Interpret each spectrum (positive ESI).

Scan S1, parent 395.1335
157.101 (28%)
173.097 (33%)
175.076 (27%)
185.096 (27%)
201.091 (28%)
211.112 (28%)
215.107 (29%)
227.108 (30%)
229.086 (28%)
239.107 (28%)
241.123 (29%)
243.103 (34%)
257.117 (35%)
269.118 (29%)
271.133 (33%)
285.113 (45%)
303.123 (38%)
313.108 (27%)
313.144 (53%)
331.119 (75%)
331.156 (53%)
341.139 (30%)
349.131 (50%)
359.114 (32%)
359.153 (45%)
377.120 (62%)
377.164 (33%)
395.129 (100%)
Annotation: Ion C19H23O9+, likely [M+H]+ of C19H22O9; structure open. Estimated probability 0.87. Observed at 4.3 min.
Peak assignments: m/z 331.119 C18H19O6+ loss of CH2O2 + H2O; m/z 313.108 C18H17O5+ loss of CH6O4; m/z 303.123 C17H19O5+ loss of C2H4O4; m/z 285.113 C17H17O4+; m/z 271.133 C17H19O3+; m/z 269.118 C17H17O3+; m/z 257.117 C16H17O3+; m/z 243.103 C15H15O3+; m/z 241.123 C16H17O2+; m/z 239.107 C16H15O2+; m/z 229.086 C14H13O3+; m/z 227.108 C15H15O2+; m/z 215.107 C14H15O2+; m/z 211.112 C15H15O+; m/z 201.091 C13H13O2+; m/z 185.096 C13H13O+; m/z 175.076 C11H11O2+; m/z 173.097 C12H13O+; m/z 157.101 C12H13+

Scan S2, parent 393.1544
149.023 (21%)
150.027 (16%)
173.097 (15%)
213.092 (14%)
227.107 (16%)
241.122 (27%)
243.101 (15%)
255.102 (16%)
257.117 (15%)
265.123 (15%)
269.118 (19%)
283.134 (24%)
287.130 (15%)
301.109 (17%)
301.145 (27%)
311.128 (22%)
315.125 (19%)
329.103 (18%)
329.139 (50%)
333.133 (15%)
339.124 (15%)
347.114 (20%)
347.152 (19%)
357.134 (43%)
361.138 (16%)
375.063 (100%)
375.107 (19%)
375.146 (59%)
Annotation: Neutral losses: 2 H2O to 357.134, 3 H2O to 339.124, C2H4O2 to 333.133, CH2O2 + H2O to 329.139. Observed at 4.3 min.

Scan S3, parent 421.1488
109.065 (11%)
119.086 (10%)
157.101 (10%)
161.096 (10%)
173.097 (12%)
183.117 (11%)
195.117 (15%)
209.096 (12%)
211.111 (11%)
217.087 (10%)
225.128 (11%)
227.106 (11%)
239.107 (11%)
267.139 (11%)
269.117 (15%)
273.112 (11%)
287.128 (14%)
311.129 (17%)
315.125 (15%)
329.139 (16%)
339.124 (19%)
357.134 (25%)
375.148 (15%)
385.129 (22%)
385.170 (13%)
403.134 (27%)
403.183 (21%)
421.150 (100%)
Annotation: Ion C21H25O9+, likely [M+H]+ of C21H24O9; structure open. Estimated probability 0.84. Observed at 4.3 min.
Peak assignments: m/z 421.150 C21H25O9+ (precursor); m/z 385.129 C21H21O7+ loss of 2 H2O; m/z 357.134 C20H21O6+ loss of CH2O2 + H2O; m/z 339.124 C20H19O5+ loss of CH6O4; m/z 329.139 C19H21O5+ loss of C2H4O4; m/z 287.128 C17H19O4+; m/z 273.112 C16H17O4+; m/z 269.117 C17H17O3+; m/z 267.139 C18H19O2+; m/z 239.107 C16H15O2+; m/z 225.128 C16H17O+; m/z 211.111 C15H15O+; m/z 209.096 C15H13O+; m/z 195.117 C15H15+; m/z 183.117 C14H15+; m/z 173.097 C12H13O+; m/z 161.096 C11H13O+; m/z 157.101 C12H13+; m/z 119.086 C9H11+; m/z 109.065 C7H9O+

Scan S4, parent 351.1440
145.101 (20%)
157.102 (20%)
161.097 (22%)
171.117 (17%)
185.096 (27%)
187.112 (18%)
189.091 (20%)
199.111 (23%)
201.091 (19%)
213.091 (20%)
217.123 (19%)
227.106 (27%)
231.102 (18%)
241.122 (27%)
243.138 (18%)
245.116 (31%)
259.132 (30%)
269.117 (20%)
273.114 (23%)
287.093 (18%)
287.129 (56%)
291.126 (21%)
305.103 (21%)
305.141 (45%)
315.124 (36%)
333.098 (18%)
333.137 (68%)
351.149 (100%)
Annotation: Neutral losses: 2 H2O to 315.124, C2H6O to 305.103, CH2O2 + H2O to 287.129, C6H10O5 to 189.091. Low-mass fragments fit 171.117 C13H15+, 157.102 C12H13+, 145.101 C11H13+. Observed at 4.3 min.

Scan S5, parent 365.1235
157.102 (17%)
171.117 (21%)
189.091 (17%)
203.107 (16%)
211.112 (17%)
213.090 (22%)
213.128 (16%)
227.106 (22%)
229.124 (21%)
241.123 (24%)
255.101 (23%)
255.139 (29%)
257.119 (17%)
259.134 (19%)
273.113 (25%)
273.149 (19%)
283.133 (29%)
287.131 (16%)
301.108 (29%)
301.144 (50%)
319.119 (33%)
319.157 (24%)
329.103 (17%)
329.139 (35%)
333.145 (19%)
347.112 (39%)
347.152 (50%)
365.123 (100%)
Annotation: Best ion formula, uncertain: C18H21O8+. Estimated probability 0.85. Observed at 4.4 min.
Peak assignments: m/z 365.123 C18H21O8+ (precursor); m/z 347.112 C18H19O7+ loss of H2O; m/z 329.103 C18H17O6+ loss of 2 H2O; m/z 319.119 C17H19O6+ loss of CH2O2; m/z 301.108 C17H17O5+ loss of CH2O2 + H2O; m/z 273.113 C16H17O4+ loss of C2H4O4; m/z 259.134 C16H19O3+; m/z 255.101 C16H15O3+; m/z 241.123 C16H17O2+; m/z 227.106 C15H15O2+; m/z 213.128 C15H17O+; m/z 211.112 C15H15O+; m/z 203.107 C13H15O2+; m/z 189.091 C12H13O2+; m/z 171.117 C13H15+; m/z 157.102 C12H13+

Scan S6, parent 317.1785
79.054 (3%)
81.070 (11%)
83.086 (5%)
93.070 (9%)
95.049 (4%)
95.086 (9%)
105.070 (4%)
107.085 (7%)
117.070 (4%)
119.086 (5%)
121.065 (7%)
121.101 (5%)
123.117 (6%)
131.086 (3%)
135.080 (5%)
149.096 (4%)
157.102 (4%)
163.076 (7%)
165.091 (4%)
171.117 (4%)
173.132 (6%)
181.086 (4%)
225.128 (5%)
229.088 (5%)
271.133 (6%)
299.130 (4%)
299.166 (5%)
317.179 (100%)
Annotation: Tentative formulas, best first: C16H29O4S+ 0.26. Low-mass fragments fit 173.132 C13H17+, 171.117 C13H15+, 157.102 C12H13+, 131.086 C10H11+, 123.117 C9H15+, 121.101 C9H13+, 119.086 C9H11+, 117.070 C9H9+, 107.085 C8H11+, 105.070 C8H9+, 95.086 C7H11+, 95.049 C6H7O+, 93.070 C7H9+, 83.086 C6H11+, 81.070 C6H9+, 79.054 C6H7+. Observed at 4.5 min.

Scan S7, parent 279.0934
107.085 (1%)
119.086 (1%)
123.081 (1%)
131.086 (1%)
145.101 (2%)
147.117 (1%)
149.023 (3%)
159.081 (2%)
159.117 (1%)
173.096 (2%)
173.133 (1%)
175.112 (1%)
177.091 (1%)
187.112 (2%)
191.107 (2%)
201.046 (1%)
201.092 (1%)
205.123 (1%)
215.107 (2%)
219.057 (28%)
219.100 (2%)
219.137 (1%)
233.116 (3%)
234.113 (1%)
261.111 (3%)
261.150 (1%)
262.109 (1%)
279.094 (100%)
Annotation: Best ion formula, uncertain: C18H16OP+. This scan alone may not settle the call. Observed at 4.5 min.

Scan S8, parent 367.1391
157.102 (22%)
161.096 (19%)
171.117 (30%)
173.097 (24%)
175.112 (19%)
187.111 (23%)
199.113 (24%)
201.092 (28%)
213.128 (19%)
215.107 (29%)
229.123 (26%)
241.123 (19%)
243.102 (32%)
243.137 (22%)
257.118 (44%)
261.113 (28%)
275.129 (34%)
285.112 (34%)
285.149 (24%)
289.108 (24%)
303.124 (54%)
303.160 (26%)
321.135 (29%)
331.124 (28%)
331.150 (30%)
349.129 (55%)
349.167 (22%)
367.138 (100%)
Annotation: Ion C18H23O8+, likely [M+H]+ of C18H22O8; structure open. Estimated probability 0.89. Observed at 4.7 min.
Peak assignments: m/z 367.138 C18H23O8+ (precursor); m/z 349.129 C18H21O7+ loss of H2O; m/z 303.124 C17H19O5+ loss of CH2O2 + H2O; m/z 289.108 C16H17O5+ loss of C2H6O3; m/z 285.112 C17H17O4+ loss of CH6O4; m/z 275.129 C16H19O4+ loss of C2H4O4; m/z 257.118 C16H17O3+; m/z 243.102 C15H15O3+; m/z 241.123 C16H17O2+; m/z 229.123 C15H17O2+; m/z 215.107 C14H15O2+; m/z 213.128 C15H17O+; m/z 201.092 C13H13O2+; m/z 187.111 C13H15O+; m/z 175.112 C12H15O+; m/z 173.097 C12H13O+; m/z 171.117 C13H15+; m/z 161.096 C11H13O+; m/z 157.102 C12H13+

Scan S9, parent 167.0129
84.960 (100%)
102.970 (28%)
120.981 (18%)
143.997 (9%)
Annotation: Likely inorganic or metal-containing ion. Estimated probability 0.80. Observed at 4.8 min.

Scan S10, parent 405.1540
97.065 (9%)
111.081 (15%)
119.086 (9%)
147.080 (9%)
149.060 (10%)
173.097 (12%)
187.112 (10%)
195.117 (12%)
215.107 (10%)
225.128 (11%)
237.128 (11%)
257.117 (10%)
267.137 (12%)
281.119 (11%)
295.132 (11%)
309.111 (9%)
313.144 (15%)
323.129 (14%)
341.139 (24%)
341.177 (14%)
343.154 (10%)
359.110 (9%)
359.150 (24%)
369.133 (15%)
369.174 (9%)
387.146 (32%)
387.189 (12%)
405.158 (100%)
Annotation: Reads as calcium adduct ion (CaC15H29N2O8+). Estimated probability 0.69. Observed at 4.8 min.

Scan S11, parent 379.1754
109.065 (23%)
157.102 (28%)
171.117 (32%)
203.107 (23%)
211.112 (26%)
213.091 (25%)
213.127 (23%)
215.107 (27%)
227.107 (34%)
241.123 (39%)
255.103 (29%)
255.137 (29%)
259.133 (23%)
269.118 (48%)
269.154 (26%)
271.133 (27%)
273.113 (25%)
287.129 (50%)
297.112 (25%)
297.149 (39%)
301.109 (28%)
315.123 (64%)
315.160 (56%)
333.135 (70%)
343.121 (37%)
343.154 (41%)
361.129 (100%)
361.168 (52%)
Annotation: Neutral losses: 2 H2O to 343.154, C2H6O to 333.135, CH2O2 + H2O to 315.160. Low-mass fragments fit 171.117 C13H15+, 157.102 C12H13+, 109.065 C7H9O+. Observed at 4.9 min.

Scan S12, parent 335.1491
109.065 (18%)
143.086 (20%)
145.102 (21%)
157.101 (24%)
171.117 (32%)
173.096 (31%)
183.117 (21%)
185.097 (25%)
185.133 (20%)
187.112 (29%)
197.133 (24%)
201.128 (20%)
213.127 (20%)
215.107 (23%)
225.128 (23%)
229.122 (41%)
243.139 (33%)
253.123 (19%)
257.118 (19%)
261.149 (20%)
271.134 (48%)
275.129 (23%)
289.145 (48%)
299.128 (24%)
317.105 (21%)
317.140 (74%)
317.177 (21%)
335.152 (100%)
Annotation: Neutral losses: 2 H2O to 299.128, C2H4O2 to 275.129, CH2O2 + H2O to 271.134, C6H10O5 to 173.096. Low-mass fragments fit 171.117 C13H15+, 157.101 C12H13+, 145.102 C11H13+, 143.086 C11H11+, 109.065 C7H9O+. Observed at 5.1 min.

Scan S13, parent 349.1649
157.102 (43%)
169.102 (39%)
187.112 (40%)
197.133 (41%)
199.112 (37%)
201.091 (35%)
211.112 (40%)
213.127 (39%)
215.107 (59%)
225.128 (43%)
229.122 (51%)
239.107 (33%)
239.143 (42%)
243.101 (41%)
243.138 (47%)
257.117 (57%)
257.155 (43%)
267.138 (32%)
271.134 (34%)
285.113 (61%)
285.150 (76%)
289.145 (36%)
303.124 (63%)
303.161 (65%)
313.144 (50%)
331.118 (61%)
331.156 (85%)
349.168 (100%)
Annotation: Ion C19H25O6+, likely [M+H]+ of C19H24O6; structure open. Estimated probability 0.90. Observed at 5.1 min.
Peak assignments: m/z 349.168 C19H25O6+ (precursor); m/z 313.144 C19H21O4+ loss of 2 H2O; m/z 303.124 C17H19O5+ loss of C2H6O; m/z 285.113 C17H17O4+ loss of C2H8O2; m/z 267.138 C18H19O2+ loss of CH6O4; m/z 257.155 C17H21O2+ loss of C2H4O4; m/z 257.117 C16H17O3+ loss of C3H8O3; m/z 243.138 C16H19O2+; m/z 243.101 C15H15O3+; m/z 239.143 C17H19O+; m/z 239.107 C16H15O2+; m/z 229.122 C15H17O2+; m/z 225.128 C16H17O+; m/z 215.107 C14H15O2+; m/z 213.127 C15H17O+; m/z 211.112 C15H15O+; m/z 201.091 C13H13O2+; m/z 199.112 C14H15O+; m/z 197.133 C15H17+; m/z 187.112 C13H15O+; m/z 169.102 C13H13+; m/z 157.102 C12H13+

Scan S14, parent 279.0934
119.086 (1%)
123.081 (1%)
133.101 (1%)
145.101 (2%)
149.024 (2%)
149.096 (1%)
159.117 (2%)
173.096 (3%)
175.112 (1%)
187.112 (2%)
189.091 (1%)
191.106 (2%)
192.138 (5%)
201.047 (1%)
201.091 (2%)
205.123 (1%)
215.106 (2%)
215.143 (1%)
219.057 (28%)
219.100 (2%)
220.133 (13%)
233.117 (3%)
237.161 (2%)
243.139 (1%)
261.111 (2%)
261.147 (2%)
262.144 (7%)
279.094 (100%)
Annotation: Best ion formula, uncertain: C18H16OP+. This scan alone may not settle the call. Observed at 5.1 min.

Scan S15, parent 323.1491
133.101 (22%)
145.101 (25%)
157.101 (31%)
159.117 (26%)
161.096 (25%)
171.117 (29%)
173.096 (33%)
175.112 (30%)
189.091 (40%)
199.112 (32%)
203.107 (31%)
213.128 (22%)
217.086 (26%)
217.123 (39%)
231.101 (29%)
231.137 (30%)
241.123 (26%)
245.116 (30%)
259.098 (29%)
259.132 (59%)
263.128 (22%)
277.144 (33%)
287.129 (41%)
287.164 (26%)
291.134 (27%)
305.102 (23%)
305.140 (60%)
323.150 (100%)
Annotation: Ion C17H23O6+, likely [M+H]+ of C17H22O6; structure open. Estimated probability 0.85. Observed at 5.1 min.
Peak assignments: m/z 323.150 C17H23O6+ (precursor); m/z 287.129 C17H19O4+ loss of 2 H2O; m/z 277.144 C16H21O4+ loss of CH2O2; m/z 263.128 C15H19O4+ loss of C2H4O2; m/z 259.132 C16H19O3+ loss of CH2O2 + H2O; m/z 245.116 C15H17O3+ loss of C2H6O3; m/z 241.123 C16H17O2+ loss of CH6O4; m/z 231.101 C14H15O3+ loss of C3H8O3; m/z 217.123 C14H17O2+; m/z 217.086 C13H13O3+; m/z 213.128 C15H17O+; m/z 203.107 C13H15O2+; m/z 199.112 C14H15O+; m/z 189.091 C12H13O2+; m/z 175.112 C12H15O+; m/z 173.096 C12H13O+; m/z 171.117 C13H15+; m/z 161.096 C11H13O+; m/z 159.117 C12H15+; m/z 157.101 C12H13+; m/z 145.101 C11H13+; m/z 133.101 C10H13+
Structure candidates for C17H22O6 [M+H]+, most likely first: CC1CCC23C4C(=O)OC2(OC2OC(=O)C4C2(C)C3(C)C)C1O (0.06); Cochliospicin A, CCC1(C)C(=O)C2=C(C(=O)C13CC(O)C(=O)O3)C(C)C(C)OC2 (0.04); other (0.90)

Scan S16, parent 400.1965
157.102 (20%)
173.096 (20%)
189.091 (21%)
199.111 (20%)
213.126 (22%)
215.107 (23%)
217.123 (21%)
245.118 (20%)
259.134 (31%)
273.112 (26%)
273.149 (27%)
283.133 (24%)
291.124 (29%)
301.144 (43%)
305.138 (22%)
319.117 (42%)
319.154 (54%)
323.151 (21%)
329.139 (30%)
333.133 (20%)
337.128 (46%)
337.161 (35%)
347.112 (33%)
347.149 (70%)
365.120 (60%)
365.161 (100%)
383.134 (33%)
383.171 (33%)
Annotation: Ion C19H30NO8+, likely [M+NH4]+ of C19H26O8; structure open. Estimated probability 0.97. Observed at 5.1 min.
Peak assignments: m/z 383.171 C19H27O8+ loss of NH3; m/z 347.149 C19H23O6+ loss of 2 H2O + NH3; m/z 337.128 C17H21O7+ loss of C2H9NO; m/z 333.133 C18H21O6+ loss of CH9NO2; m/z 329.139 C19H21O5+ loss of H9NO3; m/z 319.154 C18H23O5+ loss of CH7NO3; m/z 319.117 C17H19O6+ loss of C2H11NO2; m/z 305.138 C17H21O5+ loss of C2H9NO3; m/z 301.144 C18H21O4+ loss of CH9NO4; m/z 283.133 C18H19O3+; m/z 273.149 C17H21O3+; m/z 273.112 C16H17O4+; m/z 259.134 C16H19O3+; m/z 217.123 C14H17O2+; m/z 215.107 C14H15O2+; m/z 199.111 C14H15O+; m/z 189.091 C12H13O2+; m/z 173.096 C12H13O+; m/z 157.102 C12H13+

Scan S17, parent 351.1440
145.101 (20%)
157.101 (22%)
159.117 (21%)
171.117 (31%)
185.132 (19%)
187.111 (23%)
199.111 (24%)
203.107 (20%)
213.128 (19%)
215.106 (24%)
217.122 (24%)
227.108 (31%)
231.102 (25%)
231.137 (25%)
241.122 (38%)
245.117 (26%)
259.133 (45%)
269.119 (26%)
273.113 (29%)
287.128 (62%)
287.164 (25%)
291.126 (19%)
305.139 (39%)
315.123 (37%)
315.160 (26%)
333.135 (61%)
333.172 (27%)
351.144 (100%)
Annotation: Ion C18H23O7+, likely [M+H]+ of C18H22O7; structure open. Estimated probability 0.88. Observed at 5.1 min.
Peak assignments: m/z 351.144 C18H23O7+ (precursor); m/z 315.123 C18H19O5+ loss of 2 H2O; m/z 305.139 C17H21O5+ loss of CH2O2; m/z 287.128 C17H19O4+ loss of CH2O2 + H2O; m/z 273.113 C16H17O4+ loss of C2H6O3; m/z 259.133 C16H19O3+ loss of C2H4O4; m/z 245.117 C15H17O3+; m/z 241.122 C16H17O2+; m/z 231.102 C14H15O3+; m/z 217.122 C14H17O2+; m/z 215.106 C14H15O2+; m/z 213.128 C15H17O+; m/z 203.107 C13H15O2+; m/z 199.111 C14H15O+; m/z 187.111 C13H15O+; m/z 185.132 C14H17+; m/z 171.117 C13H15+; m/z 159.117 C12H15+; m/z 157.101 C12H13+; m/z 145.101 C11H13+

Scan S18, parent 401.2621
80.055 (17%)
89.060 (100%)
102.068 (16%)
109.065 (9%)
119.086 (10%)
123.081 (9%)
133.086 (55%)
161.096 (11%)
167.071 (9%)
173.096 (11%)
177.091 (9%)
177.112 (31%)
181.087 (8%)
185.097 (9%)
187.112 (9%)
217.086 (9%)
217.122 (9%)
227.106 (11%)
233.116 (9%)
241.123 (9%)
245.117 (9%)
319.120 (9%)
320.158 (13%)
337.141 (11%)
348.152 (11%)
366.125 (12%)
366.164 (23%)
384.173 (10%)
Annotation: Low-mass fragments fit 167.071 C9H11O3+, 133.086 C6H13O3+, 119.086 C9H11+, 109.065 C7H9O+, 89.060 C4H9O2+. Commonly read as 133.086 (polyethylene glycol unit), 89.060 (polyethylene glycol unit), though other structures fit. Observed at 5.2 min.

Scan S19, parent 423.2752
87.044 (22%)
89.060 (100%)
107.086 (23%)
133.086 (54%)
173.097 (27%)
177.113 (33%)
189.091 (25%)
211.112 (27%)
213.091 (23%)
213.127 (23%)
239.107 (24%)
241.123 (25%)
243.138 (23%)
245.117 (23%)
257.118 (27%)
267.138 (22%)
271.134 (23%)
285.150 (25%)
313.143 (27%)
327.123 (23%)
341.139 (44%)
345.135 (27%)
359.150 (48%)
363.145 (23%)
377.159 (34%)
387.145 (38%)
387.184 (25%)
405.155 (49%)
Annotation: Low-mass fragments fit 133.086 C6H13O3+, 107.086 C8H11+, 89.060 C4H9O2+, 87.044 C4H7O2+. Commonly read as 133.086 (polyethylene glycol unit), 89.060 (polyethylene glycol unit), though other structures fit. Observed at 5.3 min.

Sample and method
Source given for the study: environmental samples
MS platform: Q Exactive
Study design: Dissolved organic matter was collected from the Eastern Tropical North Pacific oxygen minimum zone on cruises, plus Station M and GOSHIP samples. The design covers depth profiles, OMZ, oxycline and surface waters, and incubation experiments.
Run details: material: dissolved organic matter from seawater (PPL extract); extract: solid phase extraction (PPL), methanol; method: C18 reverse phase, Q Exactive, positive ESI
Project: Lab ETNP 2017 and 2018
Repository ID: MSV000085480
